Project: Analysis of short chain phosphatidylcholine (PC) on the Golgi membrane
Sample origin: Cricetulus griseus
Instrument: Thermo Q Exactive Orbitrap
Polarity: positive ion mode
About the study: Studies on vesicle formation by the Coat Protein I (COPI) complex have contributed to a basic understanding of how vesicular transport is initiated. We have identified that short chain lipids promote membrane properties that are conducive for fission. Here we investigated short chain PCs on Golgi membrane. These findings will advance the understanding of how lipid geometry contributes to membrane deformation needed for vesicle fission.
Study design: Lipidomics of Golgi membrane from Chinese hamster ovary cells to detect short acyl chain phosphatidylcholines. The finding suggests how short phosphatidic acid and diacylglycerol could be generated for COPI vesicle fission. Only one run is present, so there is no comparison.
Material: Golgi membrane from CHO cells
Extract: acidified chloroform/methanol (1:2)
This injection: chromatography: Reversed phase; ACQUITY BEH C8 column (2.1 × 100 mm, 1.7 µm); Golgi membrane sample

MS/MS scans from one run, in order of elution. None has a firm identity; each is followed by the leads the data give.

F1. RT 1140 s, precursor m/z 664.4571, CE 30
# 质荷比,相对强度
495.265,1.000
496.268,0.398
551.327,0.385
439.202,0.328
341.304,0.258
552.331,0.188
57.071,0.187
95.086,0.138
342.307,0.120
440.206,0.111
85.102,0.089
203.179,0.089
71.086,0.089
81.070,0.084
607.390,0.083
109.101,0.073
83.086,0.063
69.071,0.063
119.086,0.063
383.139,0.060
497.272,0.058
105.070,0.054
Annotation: Low-mass fragments fit 119.086 C9H11+, 109.101 C8H13+, 105.070 C8H9+, 95.086 C7H11+, 85.102 C6H13+, 83.086 C6H11+, 81.070 C6H9+, 71.086 C5H11+, 69.071 C5H9+.

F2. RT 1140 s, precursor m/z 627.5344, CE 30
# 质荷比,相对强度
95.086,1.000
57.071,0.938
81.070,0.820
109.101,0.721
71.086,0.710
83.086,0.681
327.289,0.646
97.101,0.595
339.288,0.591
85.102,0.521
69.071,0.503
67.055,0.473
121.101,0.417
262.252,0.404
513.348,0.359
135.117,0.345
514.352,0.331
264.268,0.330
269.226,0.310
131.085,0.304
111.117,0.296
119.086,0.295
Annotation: Tentative composition C41H71O4+.
Annotated peaks: 57.071 C4H9+; 67.055 C5H7+; 69.071 C5H9+; 71.086 C5H11+; 81.070 C6H9+; 83.086 C6H11+; 85.102 C6H13+; 95.086 C7H11+; 97.101 C7H13+; 109.101 C8H13+; 111.117 C8H15+; 119.086 C9H11+; 121.101 C9H13+; 131.085 C10H11+; 135.117 C10H15+

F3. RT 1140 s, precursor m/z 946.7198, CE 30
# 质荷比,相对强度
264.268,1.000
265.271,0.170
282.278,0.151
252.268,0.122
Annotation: Ion formula C52H100NO13+; adduct and structure open.

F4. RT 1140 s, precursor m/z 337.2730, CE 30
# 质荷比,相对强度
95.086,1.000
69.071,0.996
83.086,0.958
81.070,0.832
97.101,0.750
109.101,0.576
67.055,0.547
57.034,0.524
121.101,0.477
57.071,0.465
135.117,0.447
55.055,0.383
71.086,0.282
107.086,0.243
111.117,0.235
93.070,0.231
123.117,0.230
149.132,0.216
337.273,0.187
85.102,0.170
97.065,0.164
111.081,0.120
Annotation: Likely the lipid MG 18:2 (C21H38O4, [M+H-H2O]+).
Annotated peaks: 55.055 C4H7+; 57.034 C3H5O+; 57.071 C4H9+; 67.055 C5H7+; 69.071 C5H9+; 71.086 C5H11+; 81.070 C6H9+; 83.086 C6H11+; 85.102 C6H13+; 93.070 C7H9+; 95.086 C7H11+; 97.065 C6H9O+; 97.101 C7H13+; 107.086 C8H11+; 109.101 C8H13+; 111.081 C7H11O+; 111.117 C8H15+; 121.101 C9H13+; 135.117 C10H15+; 149.132 C11H17+; 337.273 C21H37O3+ (precursor)

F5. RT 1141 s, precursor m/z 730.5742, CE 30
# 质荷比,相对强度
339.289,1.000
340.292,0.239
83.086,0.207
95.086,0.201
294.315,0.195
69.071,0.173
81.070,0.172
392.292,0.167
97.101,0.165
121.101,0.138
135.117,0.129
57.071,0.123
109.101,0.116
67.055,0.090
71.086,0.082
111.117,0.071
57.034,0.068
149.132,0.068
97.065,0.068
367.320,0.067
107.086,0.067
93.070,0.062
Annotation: Ion formula C41H81NO7P+; adduct and structure open.
Annotated peaks: 57.034 C3H5O+; 57.071 C4H9+; 67.055 C5H7+; 69.071 C5H9+; 71.086 C5H11+; 81.070 C6H9+; 83.086 C6H11+; 93.070 C7H9+; 95.086 C7H11+; 97.065 C6H9O+; 97.101 C7H13+; 107.086 C8H11+; 109.101 C8H13+; 111.117 C8H15+; 121.101 C9H13+; 135.117 C10H15+; 149.132 C11H17+; 392.292 C24H40O4+•

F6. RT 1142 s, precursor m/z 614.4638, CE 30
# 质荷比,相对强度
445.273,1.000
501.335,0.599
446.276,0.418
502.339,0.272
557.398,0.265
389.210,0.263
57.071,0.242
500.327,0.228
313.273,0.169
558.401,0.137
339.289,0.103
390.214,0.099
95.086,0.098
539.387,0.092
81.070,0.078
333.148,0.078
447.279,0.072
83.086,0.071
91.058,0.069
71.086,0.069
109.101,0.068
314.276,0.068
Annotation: Neutral losses: C4H8 to 558.401. Low-mass fragments fit 109.101 C8H13+, 95.086 C7H11+, 83.086 C6H11+, 81.070 C6H9+, 71.086 C5H11+.

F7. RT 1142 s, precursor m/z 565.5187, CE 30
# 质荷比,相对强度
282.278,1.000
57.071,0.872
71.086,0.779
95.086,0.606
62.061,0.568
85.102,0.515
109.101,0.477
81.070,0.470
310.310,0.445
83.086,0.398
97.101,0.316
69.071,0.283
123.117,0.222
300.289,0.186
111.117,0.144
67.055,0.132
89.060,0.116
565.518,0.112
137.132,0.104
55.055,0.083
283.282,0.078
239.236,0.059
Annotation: Ion formula C36H69O4+; adduct and structure open. Class: Glycerolipids.
Annotated peaks: 55.055 C4H7+; 57.071 C4H9+; 67.055 C5H7+; 69.071 C5H9+; 71.086 C5H11+; 81.070 C6H9+; 83.086 C6H11+; 85.102 C6H13+; 95.086 C7H11+; 97.101 C7H13+; 109.101 C8H13+; 111.117 C8H15+; 137.132 C10H17+; 239.236 C16H31O+; 565.518 C36H69O4+ (precursor)

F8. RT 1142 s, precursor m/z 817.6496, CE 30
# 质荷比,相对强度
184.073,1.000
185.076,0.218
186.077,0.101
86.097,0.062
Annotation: Lipid PC 38:1 (C46H90NO8P, [M+H]+); chains and positions are not fixed. The selected precursor is its M+1 isotope peak. The spectrum may be mixed.
